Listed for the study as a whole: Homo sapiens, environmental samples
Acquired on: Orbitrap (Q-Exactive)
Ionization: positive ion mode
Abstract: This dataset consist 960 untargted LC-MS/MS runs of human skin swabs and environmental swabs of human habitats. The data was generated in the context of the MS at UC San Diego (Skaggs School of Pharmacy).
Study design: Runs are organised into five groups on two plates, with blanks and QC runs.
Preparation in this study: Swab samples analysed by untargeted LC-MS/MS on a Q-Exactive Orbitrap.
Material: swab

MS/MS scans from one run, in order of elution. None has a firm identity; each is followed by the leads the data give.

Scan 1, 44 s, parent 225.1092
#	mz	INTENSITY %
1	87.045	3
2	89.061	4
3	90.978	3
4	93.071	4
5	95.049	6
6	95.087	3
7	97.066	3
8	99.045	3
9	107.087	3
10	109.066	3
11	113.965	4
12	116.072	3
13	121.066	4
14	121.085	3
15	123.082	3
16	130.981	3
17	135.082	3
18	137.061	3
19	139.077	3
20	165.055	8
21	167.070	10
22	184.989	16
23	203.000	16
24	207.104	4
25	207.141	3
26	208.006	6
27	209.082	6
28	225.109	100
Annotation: By mass alone: 121.085 C5H13O3+. No confident formula. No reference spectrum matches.

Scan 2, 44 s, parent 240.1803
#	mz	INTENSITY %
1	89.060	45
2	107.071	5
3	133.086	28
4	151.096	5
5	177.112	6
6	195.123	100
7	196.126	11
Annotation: Losses from the precursor: C2H7N to 195.123. [M+NH4]+ of C10H22O5, probably 3,6,9,12-Tetraoxatetradecan-1-ol, CCOCCOCCOCCOCCO.
Chance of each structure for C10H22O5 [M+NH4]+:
3,6,9,12-Tetraoxatetradecan-1-ol, CCOCCOCCOCCOCCO, p=0.73
something else, p=0.27

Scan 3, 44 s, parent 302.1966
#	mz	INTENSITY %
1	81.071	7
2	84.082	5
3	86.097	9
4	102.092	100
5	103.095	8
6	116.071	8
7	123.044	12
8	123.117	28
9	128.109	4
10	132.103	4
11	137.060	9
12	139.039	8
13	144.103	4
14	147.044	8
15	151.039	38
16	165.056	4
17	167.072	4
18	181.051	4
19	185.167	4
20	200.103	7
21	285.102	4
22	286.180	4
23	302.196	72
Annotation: [M+H]+ of C15H27NO5; best candidate, uncertain: CC1(C)CC(OC(=O)CCC(=O)O)CC(C)(C)N1CCO.
Chance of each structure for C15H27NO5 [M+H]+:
CC1(C)CC(OC(=O)CCC(=O)O)CC(C)(C)N1CCO, p=0.70
something else, p=0.30

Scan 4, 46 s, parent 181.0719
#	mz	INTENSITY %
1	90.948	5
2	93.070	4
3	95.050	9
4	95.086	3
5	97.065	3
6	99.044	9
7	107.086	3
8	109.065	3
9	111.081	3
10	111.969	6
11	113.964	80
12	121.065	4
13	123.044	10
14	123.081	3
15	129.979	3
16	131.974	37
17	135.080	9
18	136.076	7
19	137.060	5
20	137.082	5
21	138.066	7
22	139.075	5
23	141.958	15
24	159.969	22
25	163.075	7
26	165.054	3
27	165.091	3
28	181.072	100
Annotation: Tentative composition C7H9N4O2+. Some main peaks are unassigned, so the spectrum may be mixed.

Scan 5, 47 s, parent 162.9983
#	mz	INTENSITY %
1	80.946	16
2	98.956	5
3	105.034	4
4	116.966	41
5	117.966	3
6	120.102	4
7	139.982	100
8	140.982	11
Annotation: Reads as inorganic or metal-containing ion.

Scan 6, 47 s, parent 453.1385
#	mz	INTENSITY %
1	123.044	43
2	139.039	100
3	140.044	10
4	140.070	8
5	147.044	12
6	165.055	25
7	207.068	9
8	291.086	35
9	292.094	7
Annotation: Losses from the precursor: C6H10O5 to 291.086. Tentatively Catechin 7-O-glucopyranoside, OCC1OC(Oc2cc(O)c3c(c2)OC(c2ccc(O)c(O)c2)C(O)C3)C(O)C(O)C1O or a related isomer (C21H24O11, [M+H]+).
Chance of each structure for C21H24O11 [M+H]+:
Catechin 7-O-glucopyranoside, OCC1OC(Oc2cc(O)c3c(c2)OC(c2ccc(O)c(O)c2)C(O)C3)C(O)C(O)C1O, p=0.50
Catechin-5-O-glucoside, OCC1OC(Oc2cc(O)cc3c2CC(O)C(c2ccc(O)c(O)c2)O3)C(O)C(O)C1O, p=0.17
Catechin 4'-O-glucopyranoside, OCC1OC(Oc2ccc(C3Oc4cc(O)cc(O)c4CC3O)cc2O)C(O)C(O)C1O, p=0.07
Catechin 3'-glucoside, OCC1OC(Oc2cc(C3Oc4cc(O)cc(O)c4CC3O)ccc2O)C(O)C(O)C1O, p=0.05
something else, p=0.21

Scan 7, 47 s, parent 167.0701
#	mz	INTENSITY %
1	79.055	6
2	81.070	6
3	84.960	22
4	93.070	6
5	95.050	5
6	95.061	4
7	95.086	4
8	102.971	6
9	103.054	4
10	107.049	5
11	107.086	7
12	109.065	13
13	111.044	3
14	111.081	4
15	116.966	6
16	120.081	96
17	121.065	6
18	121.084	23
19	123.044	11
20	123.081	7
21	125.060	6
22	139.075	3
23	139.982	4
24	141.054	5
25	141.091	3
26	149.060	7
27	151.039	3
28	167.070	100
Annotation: By mass alone: 123.081 C8H11O+, 123.044 C7H7O2+, 109.065 C7H9O+. No confident formula. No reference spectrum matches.

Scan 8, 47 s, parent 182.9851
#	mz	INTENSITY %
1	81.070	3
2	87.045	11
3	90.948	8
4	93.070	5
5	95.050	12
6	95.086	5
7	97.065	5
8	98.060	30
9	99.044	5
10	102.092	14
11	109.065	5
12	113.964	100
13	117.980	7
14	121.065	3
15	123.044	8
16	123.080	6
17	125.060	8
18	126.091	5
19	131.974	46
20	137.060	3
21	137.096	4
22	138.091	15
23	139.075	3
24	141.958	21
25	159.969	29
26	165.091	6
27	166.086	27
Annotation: Probably not a sample metabolite as such: iron adduct ion, FeC5H7N2O2+. A better scan would help confirm this.

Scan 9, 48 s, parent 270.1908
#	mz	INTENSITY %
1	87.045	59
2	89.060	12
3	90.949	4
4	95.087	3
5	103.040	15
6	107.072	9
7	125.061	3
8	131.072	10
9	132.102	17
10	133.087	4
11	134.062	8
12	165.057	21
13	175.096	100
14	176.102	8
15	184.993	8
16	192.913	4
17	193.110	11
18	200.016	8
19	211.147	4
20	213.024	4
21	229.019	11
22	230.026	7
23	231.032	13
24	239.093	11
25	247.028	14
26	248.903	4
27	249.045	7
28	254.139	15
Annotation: Likely formula C11H24O6 ([M+NH4]+, ion C11H28NO6+). A better scan would help confirm this.

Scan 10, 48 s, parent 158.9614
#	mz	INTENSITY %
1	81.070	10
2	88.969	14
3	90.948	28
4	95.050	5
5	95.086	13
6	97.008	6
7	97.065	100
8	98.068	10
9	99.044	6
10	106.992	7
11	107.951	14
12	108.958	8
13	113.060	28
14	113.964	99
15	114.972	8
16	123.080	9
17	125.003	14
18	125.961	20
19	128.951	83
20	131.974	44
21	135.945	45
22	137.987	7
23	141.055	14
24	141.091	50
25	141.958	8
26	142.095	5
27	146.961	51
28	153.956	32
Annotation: Reads as inorganic or metal-containing ion.

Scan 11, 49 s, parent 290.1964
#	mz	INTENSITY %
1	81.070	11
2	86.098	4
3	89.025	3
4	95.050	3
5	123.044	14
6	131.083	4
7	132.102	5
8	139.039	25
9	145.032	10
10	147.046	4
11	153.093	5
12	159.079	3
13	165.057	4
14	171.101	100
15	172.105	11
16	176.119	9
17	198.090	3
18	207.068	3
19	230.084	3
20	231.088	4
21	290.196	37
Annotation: By mass alone: 132.102 C6H14NO2+, 81.070 C6H9+. Tentative formulas, best first: C14H28NO5+ 0.48. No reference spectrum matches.

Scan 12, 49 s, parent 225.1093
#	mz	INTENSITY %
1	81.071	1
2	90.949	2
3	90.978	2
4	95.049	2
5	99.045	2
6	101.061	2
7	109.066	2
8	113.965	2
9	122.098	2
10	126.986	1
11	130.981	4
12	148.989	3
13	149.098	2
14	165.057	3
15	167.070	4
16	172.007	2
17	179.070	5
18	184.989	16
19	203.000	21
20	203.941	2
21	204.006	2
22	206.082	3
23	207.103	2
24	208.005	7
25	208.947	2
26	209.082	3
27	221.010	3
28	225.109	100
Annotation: Tentative composition C10H18NaO4+. A better scan would help confirm this.

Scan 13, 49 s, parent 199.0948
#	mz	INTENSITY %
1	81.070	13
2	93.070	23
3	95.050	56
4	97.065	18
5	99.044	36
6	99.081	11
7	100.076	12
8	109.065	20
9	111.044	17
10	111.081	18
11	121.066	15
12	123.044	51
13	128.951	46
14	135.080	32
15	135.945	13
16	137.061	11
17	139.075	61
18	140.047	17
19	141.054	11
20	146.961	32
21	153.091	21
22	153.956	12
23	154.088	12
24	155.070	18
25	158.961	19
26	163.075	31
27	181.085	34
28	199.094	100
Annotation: Losses from the precursor: H2O to 181.085, 2 H2O to 163.075, C2H4O2 to 139.075, CH2O2 + H2O to 135.080. By mass alone: 155.070 C8H11O3+, 123.044 C7H7O2+, 97.065 C6H9O+. No confident formula. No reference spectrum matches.

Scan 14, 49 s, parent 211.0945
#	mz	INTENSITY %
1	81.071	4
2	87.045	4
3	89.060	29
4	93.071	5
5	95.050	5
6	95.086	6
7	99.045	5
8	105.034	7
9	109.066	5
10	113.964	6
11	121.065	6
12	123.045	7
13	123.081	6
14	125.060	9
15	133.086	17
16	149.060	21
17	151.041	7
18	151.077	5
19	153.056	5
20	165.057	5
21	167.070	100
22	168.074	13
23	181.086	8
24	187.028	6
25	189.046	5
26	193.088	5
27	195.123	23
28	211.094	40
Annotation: Tentative composition C9H16NaO4+. A better scan would help confirm this.

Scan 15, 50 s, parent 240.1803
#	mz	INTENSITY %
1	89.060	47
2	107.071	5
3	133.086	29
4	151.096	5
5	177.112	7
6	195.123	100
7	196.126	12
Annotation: Losses from the precursor: C2H7N to 195.123. [M+NH4]+ of C10H22O5, probably 3,6,9,12-Tetraoxatetradecan-1-ol, CCOCCOCCOCCOCCO. Likely class: Organooxygen compounds.
Chance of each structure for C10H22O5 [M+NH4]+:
3,6,9,12-Tetraoxatetradecan-1-ol, CCOCCOCCOCCOCCO, p=0.73
something else, p=0.27

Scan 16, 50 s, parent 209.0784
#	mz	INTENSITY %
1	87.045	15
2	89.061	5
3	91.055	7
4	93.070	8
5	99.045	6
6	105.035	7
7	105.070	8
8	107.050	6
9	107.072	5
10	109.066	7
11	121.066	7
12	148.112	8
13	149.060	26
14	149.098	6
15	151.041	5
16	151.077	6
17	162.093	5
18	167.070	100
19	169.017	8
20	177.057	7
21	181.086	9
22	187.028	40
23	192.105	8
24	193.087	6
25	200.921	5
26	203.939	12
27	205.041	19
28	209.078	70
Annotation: Tentative composition C9H14NaO4+. A better scan would help confirm this.

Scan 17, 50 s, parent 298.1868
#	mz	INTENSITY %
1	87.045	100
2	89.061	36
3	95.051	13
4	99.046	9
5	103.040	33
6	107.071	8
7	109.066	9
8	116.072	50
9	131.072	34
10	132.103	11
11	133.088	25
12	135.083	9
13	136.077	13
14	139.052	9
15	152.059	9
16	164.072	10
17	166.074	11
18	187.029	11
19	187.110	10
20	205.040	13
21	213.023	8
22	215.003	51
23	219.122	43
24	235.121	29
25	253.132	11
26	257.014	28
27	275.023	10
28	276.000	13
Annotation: Tentative composition C12H28NO7+. A better scan would help confirm this.

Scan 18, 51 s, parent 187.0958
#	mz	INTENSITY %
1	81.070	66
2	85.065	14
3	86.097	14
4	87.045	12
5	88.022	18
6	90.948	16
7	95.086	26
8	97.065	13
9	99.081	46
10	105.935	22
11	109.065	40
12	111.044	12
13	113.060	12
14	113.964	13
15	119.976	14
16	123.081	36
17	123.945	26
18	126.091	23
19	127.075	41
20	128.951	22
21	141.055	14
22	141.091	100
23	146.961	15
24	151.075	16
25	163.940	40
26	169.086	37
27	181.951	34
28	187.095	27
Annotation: Losses from the precursor: H2O to 169.086, CH2O2 to 141.091, C2H4O2 to 127.075, CH2O2 + H2O to 123.081. By mass alone: 127.075 C7H11O2+, 99.081 C6H11O+, 81.070 C6H9+. No confident formula. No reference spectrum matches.

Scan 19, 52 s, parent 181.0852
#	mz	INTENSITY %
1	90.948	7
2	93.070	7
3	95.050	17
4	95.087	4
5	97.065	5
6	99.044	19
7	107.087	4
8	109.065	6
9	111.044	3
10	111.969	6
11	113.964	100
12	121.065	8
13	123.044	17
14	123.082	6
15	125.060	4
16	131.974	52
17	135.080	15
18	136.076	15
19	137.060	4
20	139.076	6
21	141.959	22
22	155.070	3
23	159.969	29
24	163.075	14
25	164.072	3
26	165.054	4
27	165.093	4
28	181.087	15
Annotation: Losses from the precursor: H2O to 163.075, CH2O2 to 135.080. Tentative composition C10H13O3+. Some main peaks are unassigned, so the spectrum may be mixed.
